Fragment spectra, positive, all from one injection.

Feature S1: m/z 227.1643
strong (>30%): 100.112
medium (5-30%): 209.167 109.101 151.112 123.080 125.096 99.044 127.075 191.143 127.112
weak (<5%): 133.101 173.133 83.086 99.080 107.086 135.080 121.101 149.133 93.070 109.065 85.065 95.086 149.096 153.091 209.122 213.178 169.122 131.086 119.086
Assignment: C13H23O3+; most likely C13H22O3 as [M+H]+. No structure assigned. Much of the strong signal is not assigned to this ion. It comes off at 298 s.

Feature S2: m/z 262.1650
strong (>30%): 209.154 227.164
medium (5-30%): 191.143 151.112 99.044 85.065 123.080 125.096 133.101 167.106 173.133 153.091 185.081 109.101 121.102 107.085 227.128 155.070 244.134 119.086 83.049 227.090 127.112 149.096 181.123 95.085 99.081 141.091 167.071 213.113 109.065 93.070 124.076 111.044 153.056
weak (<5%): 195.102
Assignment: Ion formula C12H24NO5+; adduct and structure open. This scan alone may not settle the call. It comes off at 298 s.

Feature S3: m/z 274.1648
strong (>30%): 114.091 [C6H12NO+] 224.128 [C12H18NO3+] 256.154 [C13H22NO4+] 96.081 [C6H10N+] 206.118 [C12H16NO2+]
medium (5-30%): 228.160 [C12H22NO3+] 129.091 [C7H13O2+] 274.166 [precursor] 178.123 [C11H16NO+] 146.118 [C7H16NO2+]
weak (<5%): 180.138 [C11H18NO+] 242.139 111.044 97.065
Assignment: Tentatively 6-[(6-methoxy-6-oxohexyl)amino]-6-oxohexanoic acid, COC(=O)CCCCCNC(=O)CCCCC(=O)O (C13H23NO5, [M+H]+). Likely class: Fatty Acyls. (p = 0.67). It comes off at 301 s.
Structure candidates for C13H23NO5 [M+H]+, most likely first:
0.67 6-[(6-methoxy-6-oxohexyl)amino]-6-oxohexanoic acid, COC(=O)CCCCCNC(=O)CCCCC(=O)O
0.33 not listed

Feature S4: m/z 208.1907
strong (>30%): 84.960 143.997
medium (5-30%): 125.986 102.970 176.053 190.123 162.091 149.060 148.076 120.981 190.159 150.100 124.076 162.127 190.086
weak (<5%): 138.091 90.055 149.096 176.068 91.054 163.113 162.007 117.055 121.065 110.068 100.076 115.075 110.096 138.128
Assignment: Ion formula probably C10H26NO3+. The call may need more than this one scan. Much of the strong signal is not assigned to this ion. It comes off at 301 s.

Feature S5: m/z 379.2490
strong (>30%): 89.060 133.086
medium (5-30%): 177.112 102.068 80.055 87.044 [C4H7O2+] 155.099 124.081 361.125 343.154 361.168 315.159 221.138 199.125 315.122
weak (<5%): 297.147 171.117 [C13H15+] 269.153 213.092 213.127 164.105 287.128 169.101 325.144 241.122 185.132 283.176 123.080 195.118 301.144 173.097 231.078 239.147 343.117 255.137 255.103
Assignment: Ion formula probably C22H35O5+. (p = 0.74). It comes off at 303 s.

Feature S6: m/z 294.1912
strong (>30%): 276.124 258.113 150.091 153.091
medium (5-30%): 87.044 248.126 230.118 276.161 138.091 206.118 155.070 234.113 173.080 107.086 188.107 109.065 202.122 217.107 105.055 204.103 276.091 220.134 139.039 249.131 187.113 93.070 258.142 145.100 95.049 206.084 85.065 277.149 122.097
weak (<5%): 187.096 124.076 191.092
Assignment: Ion formula probably C13H28NO6+. This scan alone may not settle the call. It comes off at 304 s.

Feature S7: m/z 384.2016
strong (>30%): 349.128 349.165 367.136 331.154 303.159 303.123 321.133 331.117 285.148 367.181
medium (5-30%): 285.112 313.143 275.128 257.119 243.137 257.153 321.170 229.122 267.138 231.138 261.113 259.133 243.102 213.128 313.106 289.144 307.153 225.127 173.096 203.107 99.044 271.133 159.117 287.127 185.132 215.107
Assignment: Neutral losses: H2O + NH3 to 349.165. Fragments with one fitting formula: 159.117 C12H15+, 99.044 C5H7O2+. No formula scored well. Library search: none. It comes off at 307 s.

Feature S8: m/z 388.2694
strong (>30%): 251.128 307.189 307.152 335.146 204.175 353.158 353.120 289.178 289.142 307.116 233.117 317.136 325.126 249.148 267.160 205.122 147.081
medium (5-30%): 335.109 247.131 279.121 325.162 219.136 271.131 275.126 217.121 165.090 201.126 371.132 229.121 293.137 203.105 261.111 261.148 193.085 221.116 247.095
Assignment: Ion formula probably C20H38NO6+. This scan alone may not settle the call. It comes off at 313 s.

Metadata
Source given for the study: environmental samples
Acquired on: Q Exactive
Sample: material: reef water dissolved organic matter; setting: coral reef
Project: Moorea2021 Diel PearlJam Recharge
